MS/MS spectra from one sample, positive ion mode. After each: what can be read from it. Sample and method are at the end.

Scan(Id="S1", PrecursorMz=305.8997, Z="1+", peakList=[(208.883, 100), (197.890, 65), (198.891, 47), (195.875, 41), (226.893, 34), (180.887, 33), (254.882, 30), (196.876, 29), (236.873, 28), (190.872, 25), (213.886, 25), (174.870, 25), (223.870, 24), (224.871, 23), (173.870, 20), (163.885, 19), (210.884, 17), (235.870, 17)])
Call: Reads as inorganic or metal-containing ion. (p = 0.80). Retention time: 18.7 min.

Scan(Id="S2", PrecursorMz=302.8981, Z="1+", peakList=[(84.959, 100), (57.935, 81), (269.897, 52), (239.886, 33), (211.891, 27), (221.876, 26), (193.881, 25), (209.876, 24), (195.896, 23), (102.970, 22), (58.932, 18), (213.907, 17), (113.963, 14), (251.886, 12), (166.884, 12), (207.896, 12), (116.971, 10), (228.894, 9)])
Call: Reads as inorganic or metal-containing ion. (p = 0.65). Retention time: 18.5 min.

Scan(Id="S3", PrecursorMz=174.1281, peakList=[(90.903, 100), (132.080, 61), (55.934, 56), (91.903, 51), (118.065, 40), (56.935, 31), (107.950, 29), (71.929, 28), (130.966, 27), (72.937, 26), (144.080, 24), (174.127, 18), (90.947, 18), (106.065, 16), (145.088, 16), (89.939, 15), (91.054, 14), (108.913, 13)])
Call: Ion formula probably C12H16N+. The call may need more than this one scan. Much of the strong signal is not assigned to this ion. Retention time: 18.6 min.

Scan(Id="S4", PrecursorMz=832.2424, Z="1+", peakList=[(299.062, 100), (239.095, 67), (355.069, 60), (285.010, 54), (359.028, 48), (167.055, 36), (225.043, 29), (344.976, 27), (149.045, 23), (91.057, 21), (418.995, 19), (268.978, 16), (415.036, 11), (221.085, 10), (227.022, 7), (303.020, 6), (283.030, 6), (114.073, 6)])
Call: Reads as siloxane background ion. (p = 0.95). Retention time: 18.2 min.

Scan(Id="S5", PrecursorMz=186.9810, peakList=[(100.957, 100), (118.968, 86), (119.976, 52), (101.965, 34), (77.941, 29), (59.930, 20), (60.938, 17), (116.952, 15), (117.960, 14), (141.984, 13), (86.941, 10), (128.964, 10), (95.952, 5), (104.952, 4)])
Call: Reads as inorganic or metal-containing ion. (p = 0.80). Retention time: 18.1 min.

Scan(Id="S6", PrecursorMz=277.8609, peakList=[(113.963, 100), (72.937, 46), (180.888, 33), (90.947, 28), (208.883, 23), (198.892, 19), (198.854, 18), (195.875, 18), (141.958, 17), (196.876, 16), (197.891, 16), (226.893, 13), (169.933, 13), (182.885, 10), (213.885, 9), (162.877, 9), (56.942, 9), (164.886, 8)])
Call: Reads as inorganic or metal-containing ion. (p = 0.80). Retention time: 18.6 min.

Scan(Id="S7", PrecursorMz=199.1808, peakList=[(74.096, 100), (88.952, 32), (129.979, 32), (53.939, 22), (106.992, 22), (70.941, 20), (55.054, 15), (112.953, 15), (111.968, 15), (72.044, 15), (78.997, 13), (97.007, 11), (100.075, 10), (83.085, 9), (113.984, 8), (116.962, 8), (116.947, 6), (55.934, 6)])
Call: Ion C11H23N2O+, likely [M+H]+ of C11H22N2O; structure open. Much of the strong signal is not assigned to this ion. Retention time: 18.8 min.

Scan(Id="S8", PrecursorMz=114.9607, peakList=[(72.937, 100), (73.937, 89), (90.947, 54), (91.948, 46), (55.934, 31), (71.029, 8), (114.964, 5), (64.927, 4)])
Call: Reads as inorganic or metal-containing ion. (p = 0.80). Retention time: 18.6 min.

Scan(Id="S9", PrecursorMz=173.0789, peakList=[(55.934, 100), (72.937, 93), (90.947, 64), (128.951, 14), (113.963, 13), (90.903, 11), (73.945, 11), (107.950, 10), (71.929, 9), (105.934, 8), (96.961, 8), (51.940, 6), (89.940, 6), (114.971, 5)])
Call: Reads as inorganic or metal-containing ion. (p = 0.80). Retention time: 19.1 min.

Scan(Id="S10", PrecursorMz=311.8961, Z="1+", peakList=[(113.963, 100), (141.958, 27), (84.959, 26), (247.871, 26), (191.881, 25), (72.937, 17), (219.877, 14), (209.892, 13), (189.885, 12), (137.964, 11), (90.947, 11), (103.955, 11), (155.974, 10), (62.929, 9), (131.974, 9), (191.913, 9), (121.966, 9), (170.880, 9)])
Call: Reads as inorganic or metal-containing ion. (p = 0.65). Retention time: 18.5 min.

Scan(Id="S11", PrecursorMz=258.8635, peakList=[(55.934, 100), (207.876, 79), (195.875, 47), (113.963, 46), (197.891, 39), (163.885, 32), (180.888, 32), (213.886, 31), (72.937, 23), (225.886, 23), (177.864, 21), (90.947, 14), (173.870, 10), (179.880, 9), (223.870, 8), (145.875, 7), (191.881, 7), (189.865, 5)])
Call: Reads as inorganic or metal-containing ion. (p = 0.65). Retention time: 18.6 min.

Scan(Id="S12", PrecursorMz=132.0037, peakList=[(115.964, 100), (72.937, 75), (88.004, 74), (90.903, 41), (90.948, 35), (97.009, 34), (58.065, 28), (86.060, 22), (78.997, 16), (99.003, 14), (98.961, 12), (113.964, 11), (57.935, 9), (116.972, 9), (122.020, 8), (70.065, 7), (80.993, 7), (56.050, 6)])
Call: No annotation. Retention time: 18.6 min.

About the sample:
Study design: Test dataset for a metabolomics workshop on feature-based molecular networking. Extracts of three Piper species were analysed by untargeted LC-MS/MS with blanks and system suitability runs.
Run type: blank
Method: Orbitrap ID-X, LC-MS/MS
Study: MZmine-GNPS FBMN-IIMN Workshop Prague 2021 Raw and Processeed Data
Tags: Workshop, Test-Data, Non-targeted LC-MS/MS, Pepper
